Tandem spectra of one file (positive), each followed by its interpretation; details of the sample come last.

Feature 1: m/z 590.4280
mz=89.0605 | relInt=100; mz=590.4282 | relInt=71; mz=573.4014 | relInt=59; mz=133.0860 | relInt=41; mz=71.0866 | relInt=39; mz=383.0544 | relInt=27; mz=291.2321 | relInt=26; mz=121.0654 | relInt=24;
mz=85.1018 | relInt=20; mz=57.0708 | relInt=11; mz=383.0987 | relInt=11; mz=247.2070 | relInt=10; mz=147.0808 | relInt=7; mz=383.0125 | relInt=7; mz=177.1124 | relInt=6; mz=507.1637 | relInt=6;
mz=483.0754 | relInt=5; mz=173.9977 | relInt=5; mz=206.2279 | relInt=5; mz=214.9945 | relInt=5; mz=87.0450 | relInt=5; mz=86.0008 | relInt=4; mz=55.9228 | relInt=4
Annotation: Tentatively CCCCCCCCCc1ccc(OCCOCCOCCOCCOCCOCCOCCOCCO)cc1 or a related isomer (C31H56O9, [M+NH4]+). Likely class: Phenol ethers. tR 5.3 min.
Peak formulas, by exact mass: 590.4282 C31H60NO9+ (precursor) | 573.4014 C31H57O9+ (NH3 lost) | 291.2321 C19H31O2+ | 247.2070 C17H27O+ | 147.0808 C10H11O+ | 121.0654 C8H9O+ | 87.0450 C4H7O2+ | 85.1018 C6H13+ | 71.0866 C5H11+ | 57.0708 C4H9+
Structure candidates for C31H56O9 [M+NH4]+, most likely first: CCCCCCCCCc1ccc(OCCOCCOCCOCCOCCOCCOCCOCCO)cc1: 42% | CCCCCCC(C)(C)c1ccc(OCCOCCOCCOCCOCCOCCOCCOCCO)cc1: 7% | CCC(C)CCC(CC)c1ccc(OCCOCCOCCOCCOCCOCCOCCOCCO)cc1: 3% | other: 48%

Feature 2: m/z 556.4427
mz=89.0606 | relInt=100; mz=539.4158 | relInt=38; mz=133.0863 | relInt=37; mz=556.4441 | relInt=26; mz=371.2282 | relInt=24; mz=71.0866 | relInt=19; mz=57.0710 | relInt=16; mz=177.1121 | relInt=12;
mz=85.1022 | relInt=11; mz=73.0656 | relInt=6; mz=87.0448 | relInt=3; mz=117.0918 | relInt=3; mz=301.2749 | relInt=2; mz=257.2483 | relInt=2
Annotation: Tentatively Octaethylene glycol monododecyl ether, CCCCCCCCCCCCOCCOCCOCCOCCOCCOCCOCCOCCO or a related isomer (C28H58O9, [M+NH4]+). Likely class: Organooxygen compounds. tR 5.6 min.
Peak formulas, by exact mass: 556.4441 C28H62NO9+ (precursor) | 539.4158 C28H59O9+ (NH3 lost) | 371.2282 C16H35O9+ (C12H27N lost) | 177.1121 C8H17O4+ | 133.0863 C6H13O3+ | 89.0606 C4H9O2+ | 85.1022 C6H13+ | 73.0656 C4H9O+ | 71.0866 C5H11+ | 57.0710 C4H9+
Structure candidates for C28H58O9 [M+NH4]+, most likely first: Octaethylene glycol monododecyl ether, CCCCCCCCCCCCOCCOCCOCCOCCOCCOCCOCCOCCO: 55% | other: 45%

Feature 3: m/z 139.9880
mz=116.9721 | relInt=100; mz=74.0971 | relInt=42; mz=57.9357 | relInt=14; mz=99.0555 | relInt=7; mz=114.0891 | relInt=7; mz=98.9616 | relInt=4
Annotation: Reads as inorganic or metal-containing ion. A better scan would help confirm this. tR 5.2 min.

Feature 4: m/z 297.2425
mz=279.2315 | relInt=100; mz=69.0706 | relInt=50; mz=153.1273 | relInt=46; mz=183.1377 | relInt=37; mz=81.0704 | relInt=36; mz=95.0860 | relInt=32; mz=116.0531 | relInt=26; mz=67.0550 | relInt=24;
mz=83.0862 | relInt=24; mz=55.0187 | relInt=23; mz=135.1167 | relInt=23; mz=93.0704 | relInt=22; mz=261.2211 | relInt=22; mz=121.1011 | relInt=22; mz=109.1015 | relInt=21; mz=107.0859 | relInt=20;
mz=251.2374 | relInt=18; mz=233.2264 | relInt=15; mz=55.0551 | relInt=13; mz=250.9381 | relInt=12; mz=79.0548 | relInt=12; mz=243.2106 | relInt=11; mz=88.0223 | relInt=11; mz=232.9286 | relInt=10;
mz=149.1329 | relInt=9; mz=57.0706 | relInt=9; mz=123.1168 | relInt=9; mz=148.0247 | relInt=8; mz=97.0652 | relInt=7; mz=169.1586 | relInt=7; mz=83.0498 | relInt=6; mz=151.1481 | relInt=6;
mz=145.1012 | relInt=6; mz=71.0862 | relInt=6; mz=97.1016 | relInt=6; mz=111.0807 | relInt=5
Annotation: Ion formula C18H33O3+; adduct and structure open. tR 5.2 min.
Peak formulas, by exact mass: 251.2374 C17H31O+ (CH2O2 lost) | 243.2106 C18H27+ (3 H2O lost) | 233.2264 C17H29+ (CH2O2 + H2O lost) | 183.1377 C11H19O2+ (C7H14O lost) | 169.1586 C11H21O+ (C7H12O2 lost) | 153.1273 C10H17O+ (C8H16O2 lost) | 151.1481 C11H19+ (C7H14O3 lost) | 149.1329 C11H17+ (C7H16O3 lost) | 145.1012 C11H13+ (C7H20O3 lost) | 135.1167 C10H15+ (C8H18O3 lost) | 123.1168 C9H15+ (C9H18O3 lost) | 121.1011 C9H13+ (C9H20O3 lost) | 111.0807 C7H11O+ (C11H22O2 lost) | 109.1015 C8H13+ (C10H20O3 lost) | 107.0859 C8H11+ (C10H22O3 lost) | 97.1016 C7H13+ | 97.0652 C6H9O+ | 95.0860 C7H11+ | 93.0704 C7H9+ | 83.0862 C6H11+ | 83.0498 C5H7O+ | 81.0704 C6H9+ | 79.0548 C6H7+ | 71.0862 C5H11+ | 69.0706 C5H9+ | 67.0550 C5H7+ | 57.0706 C4H9+ | 55.0551 C4H7+ | 55.0187 C3H3O+

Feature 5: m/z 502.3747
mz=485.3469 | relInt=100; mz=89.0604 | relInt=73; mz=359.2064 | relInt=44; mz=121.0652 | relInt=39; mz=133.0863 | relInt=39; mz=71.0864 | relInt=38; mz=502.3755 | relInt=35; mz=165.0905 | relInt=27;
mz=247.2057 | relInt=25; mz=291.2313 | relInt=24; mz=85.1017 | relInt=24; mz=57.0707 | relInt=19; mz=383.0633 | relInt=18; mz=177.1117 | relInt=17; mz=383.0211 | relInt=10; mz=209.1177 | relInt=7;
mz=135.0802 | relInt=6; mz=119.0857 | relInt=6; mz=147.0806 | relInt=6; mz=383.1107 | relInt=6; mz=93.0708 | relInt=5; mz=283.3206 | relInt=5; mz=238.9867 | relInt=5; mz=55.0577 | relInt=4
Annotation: Ion formula C27H52NO7+; adduct and structure open. Likely class: Benzene and substituted derivatives. tR 5.4 min.
Peak formulas, by exact mass: 502.3755 C27H52NO7+ (precursor) | 359.2064 C18H31O7+ (C9H21N lost) | 247.2057 C17H27O+ | 209.1177 C12H17O3+ | 147.0806 C10H11O+ | 135.0802 C9H11O+ | 121.0652 C8H9O+ | 119.0857 C9H11+ | 93.0708 C7H9+ | 85.1017 C6H13+ | 71.0864 C5H11+ | 57.0707 C4H9+

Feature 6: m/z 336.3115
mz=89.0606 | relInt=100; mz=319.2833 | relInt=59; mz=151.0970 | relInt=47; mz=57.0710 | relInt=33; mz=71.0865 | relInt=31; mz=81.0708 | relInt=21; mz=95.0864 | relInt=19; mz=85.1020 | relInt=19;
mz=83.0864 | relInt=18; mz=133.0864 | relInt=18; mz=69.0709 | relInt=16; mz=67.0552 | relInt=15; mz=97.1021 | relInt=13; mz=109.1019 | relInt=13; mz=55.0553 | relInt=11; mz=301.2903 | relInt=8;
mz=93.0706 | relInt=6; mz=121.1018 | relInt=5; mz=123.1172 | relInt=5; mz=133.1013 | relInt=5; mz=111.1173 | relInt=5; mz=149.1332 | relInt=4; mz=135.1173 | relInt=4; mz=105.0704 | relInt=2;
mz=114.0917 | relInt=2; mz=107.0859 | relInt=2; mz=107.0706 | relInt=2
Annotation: Tentatively Triethylene Glycol Monododecyl Ether, CCCCCCCCCCCCOCCOCCOCCO or a related isomer (C18H38O4, [M+NH4]+). tR 5.6 min.
Peak formulas, by exact mass: 151.0970 C6H15O4+ (C12H27N lost) | 149.1332 C11H17+ (C7H25NO4 lost) | 133.1013 C10H13+ | 123.1172 C9H15+ | 121.1018 C9H13+ | 111.1173 C8H15+ | 109.1019 C8H13+ | 97.1021 C7H13+ | 95.0864 C7H11+ | 93.0706 C7H9+ | 85.1020 C6H13+ | 83.0864 C6H11+ | 81.0708 C6H9+ | 71.0865 C5H11+ | 69.0709 C5H9+ | 67.0552 C5H7+ | 57.0710 C4H9+ | 55.0553 C4H7+
Structure candidates for C18H38O4 [M+NH4]+, most likely first: Triethylene Glycol Monododecyl Ether, CCCCCCCCCCCCOCCOCCOCCO: 69% | other: 31%

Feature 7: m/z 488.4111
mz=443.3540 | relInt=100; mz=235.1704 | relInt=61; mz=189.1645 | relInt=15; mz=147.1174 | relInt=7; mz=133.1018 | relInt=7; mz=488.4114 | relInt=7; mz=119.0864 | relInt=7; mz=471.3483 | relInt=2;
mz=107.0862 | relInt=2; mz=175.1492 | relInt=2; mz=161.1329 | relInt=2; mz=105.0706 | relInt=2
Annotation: Best ion formula, uncertain: C31H54NO3+. A better scan would help confirm this. tR 5.5 min.
Peak formulas, by exact mass: 488.4114 C31H54NO3+ (precursor) | 443.3540 C29H47O3+ (C2H7N lost) | 235.1704 C15H23O2+ | 189.1645 C14H21+ | 147.1174 C11H15+ | 133.1018 C10H13+ | 119.0864 C9H11+

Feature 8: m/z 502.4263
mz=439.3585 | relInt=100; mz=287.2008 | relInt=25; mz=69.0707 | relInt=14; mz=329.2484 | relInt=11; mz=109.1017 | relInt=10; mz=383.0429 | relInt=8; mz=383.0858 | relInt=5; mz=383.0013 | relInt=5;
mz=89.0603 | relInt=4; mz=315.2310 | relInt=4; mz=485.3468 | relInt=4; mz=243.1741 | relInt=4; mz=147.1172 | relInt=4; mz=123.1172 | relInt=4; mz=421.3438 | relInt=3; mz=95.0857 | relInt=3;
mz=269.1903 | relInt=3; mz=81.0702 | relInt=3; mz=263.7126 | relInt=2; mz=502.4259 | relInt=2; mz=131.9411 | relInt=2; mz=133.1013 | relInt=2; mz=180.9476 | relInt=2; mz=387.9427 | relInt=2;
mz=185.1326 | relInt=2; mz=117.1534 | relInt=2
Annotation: Best ion formula, uncertain: C32H56NO3+. tR 5.3 min.
Peak formulas, by exact mass: 502.4259 C32H56NO3+ (precursor) | 439.3585 C30H47O2+ (C2H9NO lost) | 329.2484 C22H33O2+ (C10H23NO lost) | 287.2008 C19H27O2+ | 109.1017 C8H13+ | 69.0707 C5H9+
Structure candidates for C32H52O3 [M+NH4]+, most likely first: CCOC1CCC2(C)C(CCC3(C)C2CC=C2C4CC(C)(C)CCC4(C(=O)O)CCC23C)C1(C)C: 14% | CCOC1OC(C=C(C)C)CC1C1CCC2(C)C3=CCC4C(C)(C)C(O)CCC4(C)C3CCC12C: 10% | other: 76%

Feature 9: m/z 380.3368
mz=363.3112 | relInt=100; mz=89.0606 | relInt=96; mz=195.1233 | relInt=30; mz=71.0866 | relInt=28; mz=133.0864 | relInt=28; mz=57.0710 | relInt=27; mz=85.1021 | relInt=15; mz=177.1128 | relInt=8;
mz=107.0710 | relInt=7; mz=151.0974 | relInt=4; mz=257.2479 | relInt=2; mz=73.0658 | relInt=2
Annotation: Likely 3,6,9,12-Tetraoxatetracosan-1-ol, CCCCCCCCCCCCOCCOCCOCCOCCO or a close isomer (C20H42O5, [M+NH4]+). Likely class: Organooxygen compounds. tR 5.6 min.
Peak formulas, by exact mass: 363.3112 C20H43O5+ (NH3 lost) | 195.1233 C8H19O5+ (C12H27N lost) | 151.0974 C6H15O4+ | 107.0710 C4H11O3+ | 85.1021 C6H13+ | 71.0866 C5H11+ | 57.0710 C4H9+
Structure candidates for C20H42O5 [M+NH4]+, most likely first: 3,6,9,12-Tetraoxatetracosan-1-ol, CCCCCCCCCCCCOCCOCCOCCOCCO: 77% | 2-[2-[2-[2-(9-methylundecoxy)ethoxy]ethoxy]ethoxy]ethanol, CCC(C)CCCCCCCCOCCOCCOCCOCCO: 3% | 2-[2-[2-[2-(10-methylundecoxy)ethoxy]ethoxy]ethoxy]ethanol, CC(C)CCCCCCCCCOCCOCCOCCOCCO: 3% | other: 17%

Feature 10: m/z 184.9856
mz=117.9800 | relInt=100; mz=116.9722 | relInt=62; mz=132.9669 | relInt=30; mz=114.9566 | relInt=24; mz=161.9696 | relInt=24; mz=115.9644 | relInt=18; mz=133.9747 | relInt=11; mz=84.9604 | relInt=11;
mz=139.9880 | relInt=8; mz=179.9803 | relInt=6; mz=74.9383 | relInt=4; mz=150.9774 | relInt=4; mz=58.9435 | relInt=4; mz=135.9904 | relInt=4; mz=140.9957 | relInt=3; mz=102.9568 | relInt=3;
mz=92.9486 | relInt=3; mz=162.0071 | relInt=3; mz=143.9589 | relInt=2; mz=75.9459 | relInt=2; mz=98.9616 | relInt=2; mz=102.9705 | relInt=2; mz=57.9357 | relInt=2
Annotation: Reads as inorganic or metal-containing ion. tR 5.2 min.

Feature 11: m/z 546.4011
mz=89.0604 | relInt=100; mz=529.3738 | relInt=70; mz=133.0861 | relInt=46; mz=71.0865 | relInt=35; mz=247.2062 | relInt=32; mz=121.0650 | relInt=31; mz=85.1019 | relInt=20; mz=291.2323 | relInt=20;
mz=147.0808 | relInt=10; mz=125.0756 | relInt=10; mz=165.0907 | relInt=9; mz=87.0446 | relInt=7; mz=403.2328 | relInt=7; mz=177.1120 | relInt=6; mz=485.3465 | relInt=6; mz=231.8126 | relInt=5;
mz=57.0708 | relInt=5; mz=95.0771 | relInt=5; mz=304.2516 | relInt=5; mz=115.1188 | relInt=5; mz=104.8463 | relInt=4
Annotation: Tentatively CCCCCCCCCc1ccc(OCCOCCOCCOCCOCCOCCOCCO)cc1 (C29H52O8, [M+NH4]+). Likely class: Phenol ethers. tR 5.3 min.
Peak formulas, by exact mass: 529.3738 C29H53O8+ (NH3 lost) | 403.2328 C20H35O8+ (C9H21N lost) | 291.2323 C19H31O2+ | 247.2062 C17H27O+ | 165.0907 C10H13O2+ | 147.0808 C10H11O+ | 121.0650 C8H9O+ | 87.0446 C4H7O2+ | 85.1019 C6H13+ | 71.0865 C5H11+ | 57.0708 C4H9+
Structure candidates for C29H52O8 [M+NH4]+, most likely first: CCCCCCCCCc1ccc(OCCOCCOCCOCCOCCOCCOCCO)cc1: 55% | CCCCCCC(C)(C)c1ccc(OCCOCCOCCOCCOCCOCCOCCO)cc1: 9% | CCC(C)CCC(CC)c1ccc(OCCOCCOCCOCCOCCOCCOCCO)cc1: 4% | other: 32%

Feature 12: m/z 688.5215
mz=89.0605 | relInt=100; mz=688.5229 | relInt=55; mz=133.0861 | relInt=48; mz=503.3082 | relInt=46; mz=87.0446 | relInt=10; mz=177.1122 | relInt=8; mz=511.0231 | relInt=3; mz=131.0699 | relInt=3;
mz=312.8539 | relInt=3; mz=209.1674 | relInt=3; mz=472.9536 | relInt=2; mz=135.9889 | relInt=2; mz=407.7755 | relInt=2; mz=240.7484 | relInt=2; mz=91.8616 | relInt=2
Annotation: Ion C34H74NO12+, likely [M+NH4]+ of C34H70O12; structure open. tR 5.4 min.
Peak formulas, by exact mass: 688.5229 C34H74NO12+ (precursor) | 503.3082 C22H47O12+ (C12H27N lost) | 177.1122 C8H17O4+ | 133.0861 C6H13O3+ | 89.0605 C4H9O2+ | 87.0446 C4H7O2+
Structure candidates for C34H70O12 [M+NH4]+, most likely first: CCCCCCCCCCCCOCCOCCOCCOCCOCCOCCOCCOCCOCCOCCOCCO: 36% | CCCCCCCCCCC(C)OCCOCCOCCOCCOCCOCCOCCOCCOCCOCCOCCO (in silico): 4% | other: 60%

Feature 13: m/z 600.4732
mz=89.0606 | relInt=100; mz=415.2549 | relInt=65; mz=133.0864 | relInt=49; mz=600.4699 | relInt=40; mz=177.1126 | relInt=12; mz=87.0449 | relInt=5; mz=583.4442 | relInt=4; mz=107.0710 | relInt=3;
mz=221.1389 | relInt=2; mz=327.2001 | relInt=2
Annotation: Unknown. tR 5.5 min.

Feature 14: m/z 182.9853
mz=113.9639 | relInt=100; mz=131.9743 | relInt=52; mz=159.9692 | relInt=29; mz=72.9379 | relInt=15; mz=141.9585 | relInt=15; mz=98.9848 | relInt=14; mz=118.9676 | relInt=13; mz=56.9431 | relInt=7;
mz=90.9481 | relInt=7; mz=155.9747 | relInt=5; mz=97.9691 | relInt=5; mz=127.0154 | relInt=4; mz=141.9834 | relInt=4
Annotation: Reads as inorganic or metal-containing ion. tR 5.1 min.

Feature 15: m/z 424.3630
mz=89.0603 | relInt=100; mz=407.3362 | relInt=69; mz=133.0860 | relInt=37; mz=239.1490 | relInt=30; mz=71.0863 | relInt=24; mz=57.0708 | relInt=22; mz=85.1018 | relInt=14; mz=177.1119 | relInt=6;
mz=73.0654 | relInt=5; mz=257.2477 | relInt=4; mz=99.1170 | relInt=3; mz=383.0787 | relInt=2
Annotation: Likely Laureth-5, CCCCCCCCCCCCOCCOCCOCCOCCOCCO or a close isomer (C22H46O6, [M+NH4]+). Likely class: Organooxygen compounds. tR 5.6 min.
Peak formulas, by exact mass: 239.1490 C10H23O6+ (C12H27N lost) | 85.1018 C6H13+ | 73.0654 C4H9O+ | 71.0863 C5H11+ | 57.0708 C4H9+
Structure candidates for C22H46O6 [M+NH4]+, most likely first: Laureth-5, CCCCCCCCCCCCOCCOCCOCCOCCOCCO: 75% | other: 25%

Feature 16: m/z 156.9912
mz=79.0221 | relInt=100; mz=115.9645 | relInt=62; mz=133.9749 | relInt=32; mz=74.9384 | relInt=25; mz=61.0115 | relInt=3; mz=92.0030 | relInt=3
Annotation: Reads as inorganic or metal-containing ion. tR 5.4 min.

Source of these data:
Organism: Bagassa guianensis
Mass spectrometer: Q Exactive
Study design: A toy ecometabolomics dataset of leaf extracts from many tropical plant species, each species sampled once or twice. It was built for a workshop on synthesising plant metabolomics with biodiversity and ecology. There is no treatment contrast.
Extract: ethyl acetate (100%)
Material: leaves
Method: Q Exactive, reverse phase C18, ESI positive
Title: sdiv ecometabolomics toydataset
Keywords: ecometabolomics
Repository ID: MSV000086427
